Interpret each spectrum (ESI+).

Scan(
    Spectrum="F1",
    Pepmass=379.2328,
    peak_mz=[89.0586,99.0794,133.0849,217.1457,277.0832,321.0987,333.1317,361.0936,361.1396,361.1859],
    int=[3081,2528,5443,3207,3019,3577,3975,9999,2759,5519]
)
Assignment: Low-mass fragments fit 89.0586 C4H9O2+. Possible markers: 89.0586 (polyethylene glycol unit). Formula: undetermined. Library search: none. It comes off at 4.5 min.

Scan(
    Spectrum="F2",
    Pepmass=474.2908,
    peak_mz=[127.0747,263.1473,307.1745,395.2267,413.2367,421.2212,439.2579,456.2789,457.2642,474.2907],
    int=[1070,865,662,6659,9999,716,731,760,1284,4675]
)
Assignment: Mass differences fit NH3 to 457.2642. Formula: undetermined. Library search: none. It comes off at 4.5 min.

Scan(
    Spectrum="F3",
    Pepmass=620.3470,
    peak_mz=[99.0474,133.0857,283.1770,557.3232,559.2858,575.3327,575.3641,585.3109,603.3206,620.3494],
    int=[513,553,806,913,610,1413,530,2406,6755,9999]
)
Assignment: Mass differences fit NH3 to 603.3206, H2O + NH3 to 585.3109. Formula candidates: C36H47FN3O5+ (score 0.10, explains 86%). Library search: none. It comes off at 4.6 min.

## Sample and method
Species: Escherichia coli
Instrument: TripleTOF 6600
Time: 24 h (stationary phase)
Strain: W3110
Project: Multi-omics of E coli W3110 microbeMASST submission
Tags: Lipidome, Metabolome, Growth phase, E. coli W3110
